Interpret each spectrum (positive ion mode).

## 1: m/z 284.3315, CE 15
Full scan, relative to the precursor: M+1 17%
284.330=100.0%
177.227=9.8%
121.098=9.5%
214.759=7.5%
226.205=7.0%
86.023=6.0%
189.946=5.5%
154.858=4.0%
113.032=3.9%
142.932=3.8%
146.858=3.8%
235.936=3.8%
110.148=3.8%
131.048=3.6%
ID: No confident match or formula. Observed at 22.4 min.

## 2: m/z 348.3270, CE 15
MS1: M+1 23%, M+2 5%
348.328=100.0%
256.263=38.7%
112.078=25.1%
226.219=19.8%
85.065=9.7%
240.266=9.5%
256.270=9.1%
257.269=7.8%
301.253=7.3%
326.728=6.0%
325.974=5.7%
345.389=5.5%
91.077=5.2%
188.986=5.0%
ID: No annotation. Observed at 22.0 min.

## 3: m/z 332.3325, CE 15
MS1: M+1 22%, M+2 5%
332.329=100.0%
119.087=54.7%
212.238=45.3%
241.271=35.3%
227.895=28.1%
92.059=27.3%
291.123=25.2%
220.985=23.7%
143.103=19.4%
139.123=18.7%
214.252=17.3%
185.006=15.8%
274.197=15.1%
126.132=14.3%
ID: Tentative composition C23H42N+. This scan alone may not settle the call. Some main peaks are unassigned, so the spectrum may be mixed. Observed at 21.6 min.

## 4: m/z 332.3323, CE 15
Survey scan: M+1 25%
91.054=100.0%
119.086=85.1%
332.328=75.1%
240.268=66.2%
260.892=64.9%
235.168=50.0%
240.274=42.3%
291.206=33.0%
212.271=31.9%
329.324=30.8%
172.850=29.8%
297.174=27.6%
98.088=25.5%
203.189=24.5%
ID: [M]+ of C23H42N; a weak lead is Benzyl-dimethyl-tetradecylammonium, CCCCCCCCCCCCCC[N+](C)(C)Cc1ccccc1 or something close to it. Some main peaks are unassigned, so the spectrum may be mixed. Observed at 21.8 min.

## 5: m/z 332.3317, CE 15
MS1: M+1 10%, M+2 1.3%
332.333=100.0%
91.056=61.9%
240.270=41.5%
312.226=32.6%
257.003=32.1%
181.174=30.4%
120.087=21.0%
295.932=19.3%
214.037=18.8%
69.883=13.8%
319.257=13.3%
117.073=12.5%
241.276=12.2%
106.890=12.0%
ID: Tentative composition C23H42N+. Some main peaks are unassigned, so the spectrum may be mixed. Observed at 21.5 min.

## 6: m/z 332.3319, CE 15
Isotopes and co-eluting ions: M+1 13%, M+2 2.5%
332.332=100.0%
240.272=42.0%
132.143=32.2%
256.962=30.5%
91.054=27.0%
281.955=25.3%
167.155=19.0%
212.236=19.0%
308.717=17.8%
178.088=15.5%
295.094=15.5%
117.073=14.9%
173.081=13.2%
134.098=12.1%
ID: Tentative composition C23H42N+. Some main peaks are unassigned, so the spectrum may be mixed. Observed at 22.2 min.

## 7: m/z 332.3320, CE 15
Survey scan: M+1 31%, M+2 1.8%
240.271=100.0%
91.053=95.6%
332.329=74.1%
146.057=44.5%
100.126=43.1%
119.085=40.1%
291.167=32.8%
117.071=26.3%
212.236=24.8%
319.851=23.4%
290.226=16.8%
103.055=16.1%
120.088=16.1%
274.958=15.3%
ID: Tentative composition C23H42N+. Some main peaks are unassigned, so the spectrum may be mixed. Observed at 22.0 min.

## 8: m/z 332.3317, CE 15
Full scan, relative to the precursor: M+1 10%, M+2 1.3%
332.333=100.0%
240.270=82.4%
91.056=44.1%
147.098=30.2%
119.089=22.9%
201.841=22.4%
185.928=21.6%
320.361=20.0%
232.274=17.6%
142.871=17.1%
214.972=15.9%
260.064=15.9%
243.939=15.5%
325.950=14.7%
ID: [M]+ of C23H42N; a weak lead is Benzyl-dimethyl-tetradecylammonium, CCCCCCCCCCCCCC[N+](C)(C)Cc1ccccc1 or something close to it. Some main peaks are unassigned, so the spectrum may be mixed. Observed at 21.5 min.

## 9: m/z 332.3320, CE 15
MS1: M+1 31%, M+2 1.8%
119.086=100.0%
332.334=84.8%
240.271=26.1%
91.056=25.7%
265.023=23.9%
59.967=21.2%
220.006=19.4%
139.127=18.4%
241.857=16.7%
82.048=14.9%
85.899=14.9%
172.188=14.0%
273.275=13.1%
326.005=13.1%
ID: Tentative composition C23H42N+. This scan alone may not settle the call. Some main peaks are unassigned, so the spectrum may be mixed. Observed at 22.0 min.

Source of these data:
Mass spectrometer: Waters SYNAPT G2-S
